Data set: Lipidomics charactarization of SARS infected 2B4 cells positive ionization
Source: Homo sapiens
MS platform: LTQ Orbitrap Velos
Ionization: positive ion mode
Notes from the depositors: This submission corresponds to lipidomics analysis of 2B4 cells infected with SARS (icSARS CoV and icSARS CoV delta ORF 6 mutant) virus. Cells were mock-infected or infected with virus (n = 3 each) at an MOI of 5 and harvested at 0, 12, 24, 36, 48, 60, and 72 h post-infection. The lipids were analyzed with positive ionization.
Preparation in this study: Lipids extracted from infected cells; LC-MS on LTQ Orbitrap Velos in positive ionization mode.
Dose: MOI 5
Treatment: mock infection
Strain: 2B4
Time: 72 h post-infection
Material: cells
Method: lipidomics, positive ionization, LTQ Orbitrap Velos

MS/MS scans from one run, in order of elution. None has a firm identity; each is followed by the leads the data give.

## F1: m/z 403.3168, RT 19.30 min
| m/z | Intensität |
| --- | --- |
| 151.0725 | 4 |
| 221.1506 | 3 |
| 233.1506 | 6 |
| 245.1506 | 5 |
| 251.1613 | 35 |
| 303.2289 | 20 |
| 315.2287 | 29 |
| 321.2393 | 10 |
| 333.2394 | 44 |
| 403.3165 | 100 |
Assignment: Tentative formulas, best first: C21H43N2O5+ 0.61. If right, neutral C21H42N2O5, [M+H]+. Under C21H43N2O5+: assigned ions: 333.2394 C16H33N2O5+, 321.2393 C15H33N2O5+, 315.2287 C16H31N2O4+, 303.2289 C15H31N2O4+, 251.1613 C10H23N2O5+, 245.1506 C11H21N2O4+, 233.1506 C10H21N2O4+, 221.1506 C9H21N2O4+.

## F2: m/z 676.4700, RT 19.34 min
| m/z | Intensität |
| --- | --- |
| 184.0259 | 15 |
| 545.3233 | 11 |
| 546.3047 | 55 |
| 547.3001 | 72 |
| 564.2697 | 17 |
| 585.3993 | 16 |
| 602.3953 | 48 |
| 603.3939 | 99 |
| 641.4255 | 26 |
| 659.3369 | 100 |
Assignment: Best ion formula, uncertain: C39H64NO8+. What was isolated is the M+2 isotope of that ion.

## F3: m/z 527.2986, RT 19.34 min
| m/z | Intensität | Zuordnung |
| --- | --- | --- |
| 149.0596 | 19 | C9H9O2+ |
| 159.0805 | 5 | C11H11O+ |
| 163.1117 | 95 | C11H15O+ |
| 205.1221 | 8 | C13H17O2+ |
| 305.1740 | 4 |  |
| 344.2057 | 3 |  |
| 365.1953 | 26 | C20H29O6+ |
| 470.1208 | 10 |  |
| 471.2375 | 12 | C27H35O7+ |
| 527.3000 | 100 | precursor |
Assignment: Ion C31H43O7+, likely [M+H]+ of C31H42O7; structure open. Confidence 0.85.
Ranked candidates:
CC(C)(C)c1cc(CCC(=O)OCC2(COC(=O)CCc3ccc(O)c(C(C)(C)C)c3)COC2)ccc1O as [M+H]+ (in silico) (0.17)
CC(C)(C)c1cc(CCC(=O)OCC(CO)(CO)COC(=O)CCc2ccc(O)c(C(C)(C)C)c2)ccc1O as [M+H-H2O]+ (0.10)
other (0.73)

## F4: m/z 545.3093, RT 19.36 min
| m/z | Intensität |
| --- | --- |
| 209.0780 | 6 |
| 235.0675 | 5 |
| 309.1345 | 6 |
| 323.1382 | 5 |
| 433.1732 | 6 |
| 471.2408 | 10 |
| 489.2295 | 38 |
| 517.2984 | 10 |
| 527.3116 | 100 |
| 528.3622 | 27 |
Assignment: Best ion formula, uncertain: C31H45O8+. This ion alone may not settle the call. Some main peaks are unassigned, so the spectrum may be mixed.

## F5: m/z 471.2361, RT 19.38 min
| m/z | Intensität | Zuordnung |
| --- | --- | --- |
| 107.0491 | 39 | C7H7O+ |
| 149.0595 | 21 | C9H9O2+ |
| 159.0803 | 9 | C11H11O+ |
| 163.1116 | 100 | C11H15O+ |
| 205.1220 | 6 | C13H17O2+ |
| 249.1120 | 4 | C14H17O4+ |
| 309.1329 | 26 | C16H21O6+ |
| 365.1953 | 4 |  |
| 415.1741 | 9 | C23H27O7+ |
| 471.2370 | 90 | precursor |
Assignment: Ion C27H35O7+, likely [M+H]+ of C27H34O7; structure open. Confidence 0.76.
Ranked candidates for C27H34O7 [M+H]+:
CC(C)(C)c1cc(CCC(=O)OCC2(COC(=O)CCc3ccc(O)cc3)COC2)ccc1O (in silico) (0.17)
other (0.83)

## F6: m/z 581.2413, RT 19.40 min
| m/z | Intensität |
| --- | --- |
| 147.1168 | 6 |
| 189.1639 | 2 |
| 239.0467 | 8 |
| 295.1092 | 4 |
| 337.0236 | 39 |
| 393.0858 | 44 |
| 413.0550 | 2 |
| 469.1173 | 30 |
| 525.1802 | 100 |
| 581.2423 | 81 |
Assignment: Precursor loses C4H8 to 525.1802. Low-mass fragments fit 147.1168 C11H15+. Tentative formulas, best first: C23H42NaO15+ 0.10.

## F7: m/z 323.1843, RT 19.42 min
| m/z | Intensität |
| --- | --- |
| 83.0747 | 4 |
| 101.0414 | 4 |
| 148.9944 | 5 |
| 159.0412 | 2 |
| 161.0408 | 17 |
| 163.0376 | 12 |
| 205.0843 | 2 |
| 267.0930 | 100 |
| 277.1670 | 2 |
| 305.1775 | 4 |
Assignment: Best ion formula, uncertain: C18H27O5+. A better scan would help confirm this. Some main peaks are unassigned, so the spectrum may be mixed.

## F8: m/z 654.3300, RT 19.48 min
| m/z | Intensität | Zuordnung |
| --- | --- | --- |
| 217.1301 | 2 |  |
| 320.3543 | 2 |  |
| 337.0270 | 2 |  |
| 393.0838 | 4 |  |
| 475.7203 | 3 |  |
| 525.1780 | 34 | C25H35O8P2+ |
| 527.2737 | 4 |  |
| 581.2418 | 100 | C29H43O8P2+ |
| 603.7952 | 2 |  |
| 637.3036 | 28 | C33H51O8P2+ |
Assignment: Best ion formula, uncertain: C33H54NO8P2+. Confidence 0.58.
Ranked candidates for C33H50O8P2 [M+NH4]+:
CC(C)(C)c1ccc(OP2(=O)OCC3(CO2)COP(=O)(Oc2ccc(C(C)(C)C)cc2C(C)(C)C)OC3)c(C(C)(C)C)c1 (0.33)
other (0.67)

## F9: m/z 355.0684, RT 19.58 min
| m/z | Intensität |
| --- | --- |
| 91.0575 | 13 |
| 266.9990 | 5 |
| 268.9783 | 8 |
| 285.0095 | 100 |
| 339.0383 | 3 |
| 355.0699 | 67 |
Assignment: Likely siloxane background ion. Confidence 0.95.

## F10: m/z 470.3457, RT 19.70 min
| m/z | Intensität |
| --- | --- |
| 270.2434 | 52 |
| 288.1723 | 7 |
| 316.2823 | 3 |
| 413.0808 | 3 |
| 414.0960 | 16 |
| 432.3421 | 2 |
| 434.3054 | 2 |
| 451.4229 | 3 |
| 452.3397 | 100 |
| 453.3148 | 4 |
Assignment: Best ion formula, uncertain: C26H48NO6+.

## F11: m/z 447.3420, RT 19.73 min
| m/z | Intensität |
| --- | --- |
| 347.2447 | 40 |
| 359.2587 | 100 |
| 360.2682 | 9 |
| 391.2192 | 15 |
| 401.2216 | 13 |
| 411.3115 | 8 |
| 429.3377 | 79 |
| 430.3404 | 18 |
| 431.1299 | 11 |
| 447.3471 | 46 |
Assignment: Best ion formula, uncertain: C26H48NaO4+. A better scan would help confirm this.

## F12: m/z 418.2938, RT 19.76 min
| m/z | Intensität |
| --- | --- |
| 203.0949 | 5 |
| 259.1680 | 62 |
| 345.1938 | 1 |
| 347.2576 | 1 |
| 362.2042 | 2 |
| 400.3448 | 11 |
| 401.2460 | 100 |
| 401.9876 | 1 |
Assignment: Best ion formula, uncertain: C25H40NO4+. A better scan would help confirm this. Some main peaks are unassigned, so the spectrum may be mixed.

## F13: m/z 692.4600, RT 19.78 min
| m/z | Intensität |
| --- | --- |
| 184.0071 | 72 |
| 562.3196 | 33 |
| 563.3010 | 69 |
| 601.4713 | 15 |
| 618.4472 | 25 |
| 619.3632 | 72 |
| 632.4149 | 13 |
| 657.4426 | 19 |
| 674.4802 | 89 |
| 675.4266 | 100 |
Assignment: Best ion formula, uncertain: C41H62N3O6+. A better scan would help confirm this.

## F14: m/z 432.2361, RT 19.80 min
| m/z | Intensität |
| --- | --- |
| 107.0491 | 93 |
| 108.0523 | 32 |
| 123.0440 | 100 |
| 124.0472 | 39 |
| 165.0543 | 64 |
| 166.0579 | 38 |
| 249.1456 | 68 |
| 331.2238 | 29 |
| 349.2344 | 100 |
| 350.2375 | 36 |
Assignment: Low-mass fragments fit 107.0491 C7H7O+.

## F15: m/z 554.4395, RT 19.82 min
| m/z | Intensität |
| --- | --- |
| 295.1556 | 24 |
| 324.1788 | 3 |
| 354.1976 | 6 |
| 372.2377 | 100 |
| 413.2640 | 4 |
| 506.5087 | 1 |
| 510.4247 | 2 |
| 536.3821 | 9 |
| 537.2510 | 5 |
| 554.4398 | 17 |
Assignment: Tentative formulas, best first: C32H60NO6+ 0.34.

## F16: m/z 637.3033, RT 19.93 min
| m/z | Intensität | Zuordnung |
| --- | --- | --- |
| 147.1165 | 2 |  |
| 184.0730 | 1 |  |
| 239.0469 | 2 |  |
| 259.1689 | 5 | C17H23O2+ |
| 337.0232 | 12 | C11H15O8P2+ |
| 393.0855 | 18 | C15H23O8P2+ |
| 469.1169 | 8 | C21H27O8P2+ |
| 525.1798 | 57 | C25H35O8P2+ |
| 581.2419 | 100 | C29H43O8P2+ |
| 637.3038 | 7 | precursor |
Assignment: [M+H]+ of C33H50O8P2; best candidate, uncertain: CC(C)(C)c1ccc(OP2(=O)OCC3(CO2)COP(=O)(Oc2ccc(C(C)(C)C)cc2C(C)(C)C)OC3)c(C(C)(C)C)c1. A better scan would help confirm this. Confidence 0.60.
Ranked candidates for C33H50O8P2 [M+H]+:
CC(C)(C)c1ccc(OP2(=O)OCC3(CO2)COP(=O)(Oc2ccc(C(C)(C)C)cc2C(C)(C)C)OC3)c(C(C)(C)C)c1 (0.60)
other (0.40)

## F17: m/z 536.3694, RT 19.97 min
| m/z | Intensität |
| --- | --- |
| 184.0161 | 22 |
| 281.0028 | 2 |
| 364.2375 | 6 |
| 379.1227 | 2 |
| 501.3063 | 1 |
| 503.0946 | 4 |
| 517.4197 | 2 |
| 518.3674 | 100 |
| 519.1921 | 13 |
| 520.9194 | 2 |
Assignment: Composition C27H55NO7P+; not identified further. A better scan would help confirm this. Some main peaks are unassigned, so the spectrum may be mixed.

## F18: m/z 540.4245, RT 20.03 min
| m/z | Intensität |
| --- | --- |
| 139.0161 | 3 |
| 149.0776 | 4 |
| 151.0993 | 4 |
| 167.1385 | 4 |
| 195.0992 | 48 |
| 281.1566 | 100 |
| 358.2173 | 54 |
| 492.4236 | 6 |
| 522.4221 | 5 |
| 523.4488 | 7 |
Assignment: Best ion formula, uncertain: C31H58NO6+. A better scan would help confirm this. Some main peaks are unassigned, so the spectrum may be mixed.

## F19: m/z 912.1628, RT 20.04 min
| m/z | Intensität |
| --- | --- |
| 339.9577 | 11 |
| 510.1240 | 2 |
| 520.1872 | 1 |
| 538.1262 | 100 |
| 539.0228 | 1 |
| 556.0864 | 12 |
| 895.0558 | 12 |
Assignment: [M+H]+ of C27H44N7O20P3S; best candidate, uncertain: 3-Hydroxy-3-methylglutaryl-CoA, CC(O)(CC(=O)O)CC(=O)SCCNC(=O)CCNC(=O)C(O)C(C)(C)COP(=O)(O)OP(=O)(O)OCC1OC(n2cnc3c(N)ncnc32)C(O)C1OP(=O)(O)O. Confidence 0.56.
Ranked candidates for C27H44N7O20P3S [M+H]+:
3-Hydroxy-3-methylglutaryl-CoA, CC(O)(CC(=O)O)CC(=O)SCCNC(=O)CCNC(=O)C(O)C(C)(C)COP(=O)(O)OP(=O)(O)OCC1OC(n2cnc3c(N)ncnc32)C(O)C1OP(=O)(O)O (0.56)
3-Hydroxyadipyl-CoA, CC(C)(COP(=O)(O)OP(=O)(O)OCC1OC(n2cnc3c(N)ncnc32)C(O)C1OP(=O)(O)O)C(O)C(=O)NCCC(=O)NCCSC(=O)CC(O)CCC(=O)O (0.08)
CC(O)(CCC(=O)SCCNC(=O)CCNC(=O)C(O)C(C)(C)COP(=O)(O)OP(=O)(O)OCC1OC(n2cnc3c(N)ncnc32)C(O)C1OP(=O)(O)O)C(=O)O (0.03)
other (0.33)

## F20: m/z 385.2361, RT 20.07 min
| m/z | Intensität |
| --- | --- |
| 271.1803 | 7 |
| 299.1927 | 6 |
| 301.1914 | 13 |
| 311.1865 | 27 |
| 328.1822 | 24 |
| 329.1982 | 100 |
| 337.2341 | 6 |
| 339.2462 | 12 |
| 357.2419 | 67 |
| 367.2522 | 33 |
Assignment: Composition C24H33O4+; not identified further. A better scan would help confirm this. Some main peaks are unassigned, so the spectrum may be mixed.

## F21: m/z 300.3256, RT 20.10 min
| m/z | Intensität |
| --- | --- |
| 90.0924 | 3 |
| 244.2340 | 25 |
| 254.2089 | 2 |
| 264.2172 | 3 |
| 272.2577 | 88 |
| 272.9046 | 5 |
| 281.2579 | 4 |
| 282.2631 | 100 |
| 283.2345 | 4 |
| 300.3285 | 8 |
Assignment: Composition C19H42NO+; not identified further. A better scan would help confirm this. Some main peaks are unassigned, so the spectrum may be mixed.

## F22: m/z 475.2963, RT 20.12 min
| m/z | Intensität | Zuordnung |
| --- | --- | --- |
| 91.0577 | 3 |  |
| 251.0464 | 7 | C12H12O4P+ |
| 270.1046 | 1 |  |
| 289.0623 | 9 |  |
| 307.0733 | 10 |  |
| 307.1088 | 53 | C16H20O4P+ |
| 345.1245 | 31 |  |
| 363.1699 | 100 | C20H28O4P+ |
| 401.1873 | 29 |  |
| 419.2022 | 38 |  |
Assignment: Best ion formula, uncertain: C28H44O4P+. Confidence 0.66.
Ranked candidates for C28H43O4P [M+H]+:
bis(2,4-ditert-butylphenyl) hydrogen phosphate, CC(C)(C)c1ccc(OP(=O)(O)Oc2ccc(C(C)(C)C)cc2C(C)(C)C)c(C(C)(C)C)c1 (0.30)
CC(C)(C)CC(C)(C)c1ccc(OP(=O)(O)Oc2ccc(C(C)(C)CC(C)(C)C)cc2)cc1 (0.20)
other (0.50)

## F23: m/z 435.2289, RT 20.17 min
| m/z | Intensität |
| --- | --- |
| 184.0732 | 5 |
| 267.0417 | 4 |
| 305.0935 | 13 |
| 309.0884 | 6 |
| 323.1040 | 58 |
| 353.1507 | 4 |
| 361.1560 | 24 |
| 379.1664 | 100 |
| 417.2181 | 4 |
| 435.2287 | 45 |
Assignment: Precursor loses C4H8 to 379.1664. Tentative formulas, best first: C24H36O5P+ 0.45.

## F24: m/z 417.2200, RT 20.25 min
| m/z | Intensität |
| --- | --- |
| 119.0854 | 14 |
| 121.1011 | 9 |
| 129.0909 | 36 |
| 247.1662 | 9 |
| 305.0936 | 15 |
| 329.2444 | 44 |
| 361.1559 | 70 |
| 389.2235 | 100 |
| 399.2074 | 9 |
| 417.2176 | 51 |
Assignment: Low-mass fragments fit 121.1011 C9H13+, 119.0854 C9H11+.

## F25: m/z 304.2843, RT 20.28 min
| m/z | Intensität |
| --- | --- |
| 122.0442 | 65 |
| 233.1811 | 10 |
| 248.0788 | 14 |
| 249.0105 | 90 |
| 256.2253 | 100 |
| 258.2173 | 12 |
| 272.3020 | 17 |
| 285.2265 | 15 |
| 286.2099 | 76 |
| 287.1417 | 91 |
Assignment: Best ion formula, uncertain: C17H38NO3+. A better scan would help confirm this. Some main peaks are unassigned, so the spectrum may be mixed.

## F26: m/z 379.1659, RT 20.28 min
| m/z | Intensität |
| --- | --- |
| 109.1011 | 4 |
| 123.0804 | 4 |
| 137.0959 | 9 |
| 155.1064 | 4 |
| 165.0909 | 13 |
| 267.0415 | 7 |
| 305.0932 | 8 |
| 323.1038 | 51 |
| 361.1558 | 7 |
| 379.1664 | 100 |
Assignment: Precursor loses H2O to 361.1558, C4H8 to 323.1038. Low-mass fragments fit 123.0804 C8H11O+, 109.1011 C8H13+. Tentative formulas, best first: C20H28O5P+ 0.34.

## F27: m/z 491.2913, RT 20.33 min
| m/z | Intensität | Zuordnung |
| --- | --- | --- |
| 193.1586 | 7 | C13H21O+ |
| 305.0931 | 14 | C16H18O4P+ |
| 309.0892 | 3 |  |
| 323.1035 | 37 | C16H20O5P+ |
| 361.1556 | 43 | C20H26O4P+ |
| 379.1660 | 100 | C20H28O5P+ |
| 389.2232 | 2 |  |
| 417.2168 | 10 | C24H34O4P+ |
| 435.2283 | 70 | C24H36O5P+ |
| 491.2904 | 25 | precursor |
Assignment: Ion C28H44O5P+, likely [M+H]+ of C28H43O5P; structure open. Confidence 0.85.

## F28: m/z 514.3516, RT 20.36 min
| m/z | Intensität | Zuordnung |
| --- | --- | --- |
| 165.0908 | 12 | C10H13O2+ |
| 273.0755 | 13 | C15H13O5+ |
| 277.1795 | 13 | C17H25O3+ |
| 311.1274 | 41 |  |
| 325.1787 | 17 | C21H25O3+ |
| 329.1376 | 61 | C19H21O5+ |
| 367.1896 | 42 |  |
| 385.1999 | 100 | C23H29O5+ |
| 441.2624 | 46 | C27H37O5+ |
| 443.3486 | 17 |  |
Assignment: Ion C31H48NO5+, likely [M+NH4]+ of C31H44O5; structure open. Confidence 0.76.

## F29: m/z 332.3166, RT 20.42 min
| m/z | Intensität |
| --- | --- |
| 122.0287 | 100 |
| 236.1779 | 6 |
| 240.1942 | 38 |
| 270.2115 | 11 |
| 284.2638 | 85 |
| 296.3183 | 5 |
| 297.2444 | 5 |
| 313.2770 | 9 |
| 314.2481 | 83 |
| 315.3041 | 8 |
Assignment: Best ion formula, uncertain: C19H42NO3+. A better scan would help confirm this. Some main peaks are unassigned, so the spectrum may be mixed.

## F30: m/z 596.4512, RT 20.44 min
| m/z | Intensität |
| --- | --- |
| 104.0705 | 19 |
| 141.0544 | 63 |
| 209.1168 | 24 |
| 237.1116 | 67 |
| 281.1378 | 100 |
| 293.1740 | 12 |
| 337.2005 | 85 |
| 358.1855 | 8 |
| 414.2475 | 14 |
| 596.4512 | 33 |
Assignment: Tentative formulas, best first: C34H62NO7+ 0.86. Under C34H62NO7+: peaks explained: 414.2475 C21H36NO7+, 358.1855 C17H28NO7+, 337.2005 C19H29O5+, 293.1740 C17H25O4+, 281.1378 C15H21O5+, 237.1116 C13H17O4+, 209.1168 C12H17O3+, 141.0544 C7H9O3+.

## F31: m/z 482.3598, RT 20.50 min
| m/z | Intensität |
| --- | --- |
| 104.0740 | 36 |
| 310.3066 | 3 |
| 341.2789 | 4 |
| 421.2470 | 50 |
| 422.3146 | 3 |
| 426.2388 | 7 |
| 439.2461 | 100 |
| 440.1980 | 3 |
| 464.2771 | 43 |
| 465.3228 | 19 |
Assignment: Composition C24H53NO6P+; not identified further. A better scan would help confirm this. Some main peaks are unassigned, so the spectrum may be mixed.

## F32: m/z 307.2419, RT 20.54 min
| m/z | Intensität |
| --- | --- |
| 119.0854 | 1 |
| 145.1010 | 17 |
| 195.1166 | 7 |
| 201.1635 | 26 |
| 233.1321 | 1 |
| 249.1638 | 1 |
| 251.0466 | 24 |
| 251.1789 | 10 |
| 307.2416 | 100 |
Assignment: Precursor loses C4H8 to 251.1789. Low-mass fragments fit 145.1010 C11H13+.

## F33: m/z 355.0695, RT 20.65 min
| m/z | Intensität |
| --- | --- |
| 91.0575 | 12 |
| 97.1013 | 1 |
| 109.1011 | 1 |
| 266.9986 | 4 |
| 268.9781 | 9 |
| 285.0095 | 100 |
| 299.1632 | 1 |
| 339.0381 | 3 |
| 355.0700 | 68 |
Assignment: Likely siloxane background ion. Confidence 0.95.

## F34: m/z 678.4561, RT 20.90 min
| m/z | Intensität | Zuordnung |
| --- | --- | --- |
| 133.0646 | 24 | C9H9O+ |
| 177.0908 | 100 | C11H13O2+ |
| 184.0731 | 12 | C9H12O4+• |
| 221.1172 | 1 |  |
| 247.2051 | 3 |  |
| 291.2314 | 4 |  |
Assignment: Best ion formula, uncertain: C38H64NO9+. Confidence 0.66.
